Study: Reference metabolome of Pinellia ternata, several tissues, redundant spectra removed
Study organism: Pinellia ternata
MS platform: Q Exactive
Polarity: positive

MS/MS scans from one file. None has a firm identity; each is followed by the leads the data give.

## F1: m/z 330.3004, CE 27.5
58.066 (15, C3H8N+), 84.081 (4, C5H10N+), 98.985 (38), 108.081 (4, C7H10N+), 126.091 (7, C7H12NO+), 144.102 (26, C7H14NO2+), 176.989 (3), 294.278 (4), 312.290 (13, C19H38NO2+ (H2O lost)), 330.300 (100, precursor)
Interpretation: Likely formula C19H39NO3 ([M+H]+, ion C19H40NO3+). (p = 0.89)

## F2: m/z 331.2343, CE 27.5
70.066 (9, C4H8N+), 72.082 (23, C4H10N+), 84.081 (86, C5H10N+), 86.097 (21, C5H12N+), 98.985 (56), 108.081 (8, C7H10N+), 129.102 (100, C6H13N2O+), 147.077 (8, C5H11N2O3+), 228.171 (10, C11H22N3O2+), 331.236 (18, precursor)
Interpretation: [M+H]+ of C15H30N4O4; a weak lead is Lys-Ala-Leu, CC(C)CC(NC(=O)C(C)NC(=O)C(N)CCCCN)C(=O)O or something close to it. Class: Polypeptides. (p = 0.52).
Possible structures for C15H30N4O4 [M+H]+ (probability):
Lys-Ala-Ile, CCC(C)C(NC(=O)C(C)NC(=O)C(N)CCCCN)C(=O)O (0.30)
Lys-Ala-Leu, CC(C)CC(NC(=O)C(C)NC(=O)C(N)CCCCN)C(=O)O (0.12)
Lys-Ile-Ala, CCC(C)C(NC(=O)C(N)CCCCN)C(=O)NC(C)C(=O)O (0.05)
something else (0.53)

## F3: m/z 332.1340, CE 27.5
85.029 (6, C4H5O2+), 108.081 (100, C7H10N+), 124.076 (14, C7H10NO+), 134.060 (11, C8H8NO+), 136.062 (5), 136.076 (15, C8H10NO+), 152.071 (69, C8H10NO2+), 170.081 (10, C8H12NO3+), 314.123 (37, C14H20NO7+ (H2O lost)), 332.134 (64, precursor)
Interpretation: [M+H]+ of C14H21NO8; a weak lead is Pyridoxine + O-Hex, Cc1ncc(COC2OC(CO)C(O)C(O)C2O)c(CO)c1O or something close to it. Class: Pyridines and derivatives. (p = 0.68).
Possible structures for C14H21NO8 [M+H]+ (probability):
Pyridoxine + O-Hex, Cc1ncc(COC2OC(CO)C(O)C(O)C2O)c(CO)c1O (0.24)
Cc1ncc(COCC2OC(O)C(O)C(O)C2O)c(CO)c1O (0.06)
Cc1ncc(COC2(CO)OC(CO)C(O)C2O)c(CO)c1O (0.04)
something else (0.66)

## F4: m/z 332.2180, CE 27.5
58.066 (13, C3H8N+), 60.045 (19, C2H6NO+), 86.097 (64, C5H12N+), 87.056 (10, C3H7N2O+), 98.985 (100), 144.102 (22, C7H14NO2+), 173.129 (67, C8H17N2O2+), 201.123 (20, C9H17N2O3+), 215.034 (9), 314.232 (8)
Interpretation: Ion formula probably C15H30N3O5+. Class: Carboxylic acids and derivatives. (p = 0.60).
Possible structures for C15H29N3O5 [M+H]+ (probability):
Ser-Leu-Leu, CC(C)CC(NC(=O)C(CC(C)C)NC(=O)C(N)CO)C(=O)O (0.14)
Ser-Ile-Leu, CCC(C)C(NC(=O)C(N)CO)C(=O)NC(CC(C)C)C(=O)O (0.09)
Leu-Ser-Leu, CC(C)CC(N)C(=O)NC(CO)C(=O)NC(CC(C)C)C(=O)O (0.07)
Ser-Ile-Ile, CCC(C)C(NC(=O)C(NC(=O)C(N)CO)C(C)CC)C(=O)O (0.07)
Ser-Leu-Ile, CCC(C)C(NC(=O)C(CC(C)C)NC(=O)C(N)CO)C(=O)O (0.05)
something else (0.58)

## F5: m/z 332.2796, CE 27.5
67.055 (32, C5H7+), 79.055 (8, C6H7+), 81.071 (21, C6H9+), 93.070 (8, C7H9+), 95.086 (21, C7H11+), 109.102 (21, C8H13+), 278.248 (7, C18H32NO+ (3 H2O lost)), 296.258 (28, C18H34NO2+ (2 H2O lost)), 314.269 (50, C18H36NO3+ (H2O lost)), 332.279 (100, precursor)
Interpretation: Likely formula C18H37NO4 ([M+H]+, ion C18H38NO4+). (p = 0.84)

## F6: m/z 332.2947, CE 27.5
55.055 (2, C4H7+), 56.050 (2, C3H6N+), 57.034 (2, C3H5O+), 58.066 (3, C3H8N+), 81.071 (2, C6H9+), 84.081 (8, C5H10N+), 91.055 (17, C7H7+), 95.086 (2, C7H11+), 314.284 (22, C22H36N+ (H2O lost)), 332.295 (100, precursor)
Interpretation: [M+H]+ of C22H37NO; a weak lead is 1,2-dimethyl-6-(9-phenylnonyl)piperidin-3-ol, CC1C(O)CCC(CCCCCCCCCc2ccccc2)N1C or something close to it. (p = 0.50).
Possible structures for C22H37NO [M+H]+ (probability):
1,2-dimethyl-6-(9-phenylnonyl)piperidin-3-ol, CC1C(O)CCC(CCCCCCCCCc2ccccc2)N1C (0.32)
something else (0.68)

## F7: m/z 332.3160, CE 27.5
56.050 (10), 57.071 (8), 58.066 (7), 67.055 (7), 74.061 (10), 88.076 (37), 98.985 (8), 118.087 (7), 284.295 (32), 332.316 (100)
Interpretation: Ranked ion formulas (unconfirmed): C19H42NO3+, score 0.62. Under C19H42NO3+: assigned ions: 284.295 C18H38NO+, 118.087 C5H12NO2+, 88.076 C4H10NO+, 74.061 C3H8NO+, 67.055 C5H7+, 58.066 C3H8N+, 57.071 C4H9+, 56.050 C3H6N+.

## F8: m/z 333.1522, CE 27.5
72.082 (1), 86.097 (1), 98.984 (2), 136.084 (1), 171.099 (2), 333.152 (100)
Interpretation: Losses from the precursor: C6H10O5 to 171.099. Small ions: 86.097 C5H12N+. Possible markers: 86.097 (leucine or isoleucine immonium).

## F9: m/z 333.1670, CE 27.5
98.985 (36), 111.056 (7, C5H7N2O+), 132.045 (14, C8H6NO+), 151.061 (7, C6H7N4O+), 164.070 (8, C9H10NO2+), 245.092 (27, C13H13N2O3+ (C2H8N4 lost)), 259.119 (45, C13H15N4O2+ (C2H6N2O lost)), 291.145 (84, C14H19N4O3+ (CH2N2 lost)), 302.125 (55, C14H16N5O3+ (CH5N lost)), 333.167 (100, precursor)
Interpretation: Ion formula probably C15H21N6O3+. (p = 0.71)

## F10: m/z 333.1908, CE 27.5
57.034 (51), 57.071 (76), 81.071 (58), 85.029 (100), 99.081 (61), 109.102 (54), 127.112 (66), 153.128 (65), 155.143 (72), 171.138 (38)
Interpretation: Losses from the precursor: C6H10O5 to 171.138, C6H12O6 to 153.128. Small ions: 171.138 C10H19O2+, 155.143 C10H19O+, 153.128 C10H17O+, 127.112 C8H15O+, 109.102 C8H13+, 99.081 C6H11O+, 85.029 C4H5O2+.

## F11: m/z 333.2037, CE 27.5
65.049 (1), 70.004 (2), 247.130 (2, C13H20NaO3+ (C5H10O lost)), 315.193 (6, C18H28NaO3+ (H2O lost)), 316.197 (1), 333.203 (100, precursor)
Interpretation: Ion formula probably C18H30NaO4+. (p = 0.89)

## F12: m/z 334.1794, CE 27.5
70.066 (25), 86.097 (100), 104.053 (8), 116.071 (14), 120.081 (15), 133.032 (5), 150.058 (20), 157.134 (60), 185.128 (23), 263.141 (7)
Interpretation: Ranked ion formulas (unconfirmed): C14H28N3O4S+, score 0.77. If right, neutral C14H27N3O4S, [M+H]+. Under C14H28N3O4S+: assigned ions: 185.128 C9H17N2O2+, 157.134 C8H17N2O+, 150.058 C5H12NO2S+, 133.032 C5H9O2S+, 120.081 C8H10N+, 116.071 C5H10NO2+, 104.053 C4H10NS+, 86.097 C5H12N+, 70.066 C4H8N+.

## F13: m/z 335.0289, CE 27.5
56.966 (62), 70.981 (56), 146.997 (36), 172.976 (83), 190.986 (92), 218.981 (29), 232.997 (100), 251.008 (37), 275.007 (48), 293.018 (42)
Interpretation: Reads as calcium adduct ion (CaC10H15O10+). (p = 0.80)

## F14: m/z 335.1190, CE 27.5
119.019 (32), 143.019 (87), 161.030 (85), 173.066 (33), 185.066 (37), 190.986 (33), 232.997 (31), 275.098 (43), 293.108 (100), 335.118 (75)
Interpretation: Losses from the precursor: C2H2O to 293.108, C2H4O2 to 275.098, C6H10O5 to 173.066.

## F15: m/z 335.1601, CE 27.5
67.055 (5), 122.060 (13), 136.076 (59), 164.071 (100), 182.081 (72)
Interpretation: Ranked ion formulas (unconfirmed): C17H23N2O5+, score 0.86. If right, neutral C17H22N2O5, [M+H]+. Under C17H23N2O5+: main product ions: 182.081 C9H12NO3+, 164.071 C9H10NO2+, 136.076 C8H10NO+, 122.060 C7H8NO+, 67.055 C5H7+.

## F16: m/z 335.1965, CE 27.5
70.066 (4, C4H8N+), 86.097 (39, C5H12N+), 120.081 (100, C8H10N+), 128.107 (15, C7H14NO+), 180.102 (60, C10H14NO2+), 273.262 (10)
Interpretation: [M+H]+ of C18H26N2O4; a weak lead is COC(=O)C(Cc1ccccc1)NC(=O)C(CC(C)C)NC(C)=O or something close to it. Class: Carboxylic acids and derivatives. (p = 0.62).
Possible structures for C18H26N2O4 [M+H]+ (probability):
COC(=O)C(Cc1ccccc1)NC(=O)C(CC(C)C)NC(C)=O (0.62)
something else (0.38)

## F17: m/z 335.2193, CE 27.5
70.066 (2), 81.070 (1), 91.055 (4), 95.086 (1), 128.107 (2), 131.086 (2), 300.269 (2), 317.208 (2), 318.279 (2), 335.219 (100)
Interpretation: Losses from the precursor: H2O to 317.208. Small ions: 131.086 C10H11+, 128.107 C7H14NO+, 95.086 C7H11+, 91.055 C7H7+, 81.070 C6H9+. Possible markers: 91.055 (benzyl or tropylium).

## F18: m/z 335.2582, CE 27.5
67.055 (68, C5H7+), 79.055 (43, C6H7+), 81.071 (70, C6H9+), 91.055 (30, C7H7+), 93.070 (48, C7H9+), 95.086 (59, C7H11+), 105.070 (23, C8H9+), 107.086 (29, C8H11+), 109.102 (23, C8H13+), 335.258 (100, precursor)
Interpretation: A weak lead: MG 18:3, C21H36O4, [M+H-H2O]+. (p = 0.59)

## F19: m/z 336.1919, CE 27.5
72.082 (100, C4H10N+), 120.081 (58, C8H10N+), 121.029 (7, C7H5O2+), 143.118 (70, C7H15N2O+), 159.091 (6, C10H11N2+), 166.086 (18, C9H12NO2+), 171.113 (31, C8H15N2O2+), 191.118 (8, C11H15N2O+), 294.051 (6), 309.076 (6)
Interpretation: [M+H]+ of C17H25N3O4; a weak lead is Ala-Val-Phe, CC(N)C(=O)NC(C(=O)NC(Cc1ccccc1)C(=O)O)C(C)C or something close to it. (p = 0.52).
Possible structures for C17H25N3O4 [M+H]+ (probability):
Ala-Val-Phe, CC(N)C(=O)NC(C(=O)NC(Cc1ccccc1)C(=O)O)C(C)C (0.25)
Val-Ala-Phe, CC(NC(=O)C(N)C(C)C)C(=O)NC(Cc1ccccc1)C(=O)O (0.07)
something else (0.68)

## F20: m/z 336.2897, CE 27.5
58.066 (5, C3H8N+), 110.097 (22, C7H12N+), 128.107 (100, C7H14NO+), 336.289 (55, precursor)
Interpretation: Likely formula C21H37NO2 ([M+H]+, ion C21H38NO2+). (p = 0.74)

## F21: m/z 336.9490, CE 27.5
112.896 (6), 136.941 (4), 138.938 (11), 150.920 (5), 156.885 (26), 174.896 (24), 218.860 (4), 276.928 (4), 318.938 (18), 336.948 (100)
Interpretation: Reads as inorganic or metal-containing ion. (p = 0.80)

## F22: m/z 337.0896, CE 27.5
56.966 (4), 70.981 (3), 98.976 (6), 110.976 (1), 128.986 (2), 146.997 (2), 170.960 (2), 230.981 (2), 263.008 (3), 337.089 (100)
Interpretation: Reads as calcium adduct ion (CaC8H22N2O8Na+). (p = 0.64)

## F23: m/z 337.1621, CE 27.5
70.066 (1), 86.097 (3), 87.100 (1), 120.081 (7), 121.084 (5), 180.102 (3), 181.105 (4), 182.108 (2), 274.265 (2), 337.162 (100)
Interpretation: Small ions: 120.081 C8H10N+, 70.066 C4H8N+. Possible markers: 120.081 (phenylalanine immonium), 70.066 (proline immonium).

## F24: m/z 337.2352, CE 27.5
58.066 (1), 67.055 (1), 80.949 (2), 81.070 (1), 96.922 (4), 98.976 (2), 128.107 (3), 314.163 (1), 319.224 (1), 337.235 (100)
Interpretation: Ion formula probably C18H34NaO4+. This spectrum alone may not be enough to confirm it.

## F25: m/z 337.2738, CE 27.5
55.055 (30, C4H7+), 57.034 (21, C3H5O+), 67.055 (69, C5H7+), 69.071 (40, C5H9+), 79.055 (18, C6H7+), 81.071 (65, C6H9+), 83.086 (18, C6H11+), 95.086 (46, C7H11+), 109.102 (18, C8H13+), 337.273 (100, precursor)
Interpretation: Probably MG 18:2, C21H38O4, as [M+H-H2O]+. (p = 0.70)

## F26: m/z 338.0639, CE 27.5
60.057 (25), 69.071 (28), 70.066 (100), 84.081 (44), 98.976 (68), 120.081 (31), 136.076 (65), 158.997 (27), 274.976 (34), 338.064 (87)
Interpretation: Small ions: 136.076 C8H10NO+, 120.081 C8H10N+. Possible markers: 136.076 (tyrosine immonium), 120.081 (phenylalanine immonium).

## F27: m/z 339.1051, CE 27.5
83.050 (7, C5H7O+), 97.065 (6, C6H9O+), 98.976 (7), 110.071 (4), 116.986 (4), 125.060 (14, C7H9O2+), 143.070 (21, C7H11O3+), 274.975 (10), 292.985 (4), 339.105 (100, precursor)
Interpretation: Ion formula probably C14H20NaO8+. (p = 0.59)

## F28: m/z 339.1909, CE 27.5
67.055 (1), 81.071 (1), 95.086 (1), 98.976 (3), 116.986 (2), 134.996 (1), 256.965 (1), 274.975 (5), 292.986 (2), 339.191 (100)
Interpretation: Small ions: 95.086 C7H11+.

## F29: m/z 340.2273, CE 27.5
55.055 (7, C4H7+), 91.055 (13, C7H7+), 96.081 (9, C6H10N+), 105.034 (100, C7H5O+), 117.070 (11, C9H9+), 122.060 (42, C7H8NO+), 209.133 (12, C16H17+), 227.143 (10, C16H19O+), 263.164 (8), 340.227 (20, precursor)
Interpretation: Likely formula C22H29NO2 ([M+H]+, ion C22H30NO2+). (p = 0.83)

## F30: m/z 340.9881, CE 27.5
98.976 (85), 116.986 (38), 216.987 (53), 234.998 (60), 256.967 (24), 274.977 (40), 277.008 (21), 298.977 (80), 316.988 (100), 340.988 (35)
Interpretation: Reads as inorganic or metal-containing ion. (p = 0.80)

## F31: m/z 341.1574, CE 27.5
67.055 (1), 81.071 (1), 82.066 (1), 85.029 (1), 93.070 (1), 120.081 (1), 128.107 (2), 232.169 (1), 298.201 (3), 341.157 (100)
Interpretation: Small ions: 128.107 C7H14NO+, 120.081 C8H10N+, 93.070 C7H9+, 85.029 C4H5O2+. Possible markers: 120.081 (phenylalanine immonium).

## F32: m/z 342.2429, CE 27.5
57.034 (8, C3H5O+), 72.081 (9, C4H10N+), 91.055 (8, C7H7+), 98.097 (18, C6H12N+), 98.976 (12), 115.055 (9, C9H7+), 128.062 (6, C10H8+•), 141.070 (7, C11H9+), 165.070 (6, C13H9+), 342.242 (100, precursor)
Interpretation: Ion formula probably C22H32NO2+. (p = 0.86).
Possible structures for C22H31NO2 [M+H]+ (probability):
Desfesoterodine, CC(C)N(CCC(c1ccccc1)c1cc(CO)ccc1O)C(C)C (0.26)
5-cyclohexyl-4-phenyl-3-(piperidin-1-ylmethyl)oxolan-2-one, O=C1OC(C2CCCCC2)C(c2ccccc2)C1CN1CCCCC1 (0.03)
4-cyclohexyl-5-phenyl-3-(piperidin-1-ylmethyl)oxolan-2-one, O=C1OC(c2ccccc2)C(C2CCCCC2)C1CN1CCCCC1 (0.03)
something else (0.68)

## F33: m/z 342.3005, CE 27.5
72.082 (44, C4H10N+), 81.071 (14, C6H9+), 95.086 (15, C7H11+), 98.097 (100, C6H12N+), 115.055 (14, C9H7+), 141.070 (11), 156.138 (81, C9H18NO+), 324.232 (19), 324.290 (40, C20H38NO2+ (H2O lost)), 342.301 (75, precursor)
Interpretation: Likely formula C20H39NO3 ([M+H]+, ion C20H40NO3+). (p = 0.72)

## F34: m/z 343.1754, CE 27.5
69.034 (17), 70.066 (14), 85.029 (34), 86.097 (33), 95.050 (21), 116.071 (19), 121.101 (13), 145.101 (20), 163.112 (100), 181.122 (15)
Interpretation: Losses from the precursor: C6H10O5 to 181.122, C6H12O6 to 163.112. Small ions: 163.112 C11H15O+, 145.101 C11H13+, 121.101 C9H13+, 116.071 C5H10NO2+, 95.050 C6H7O+, 85.029 C4H5O2+.
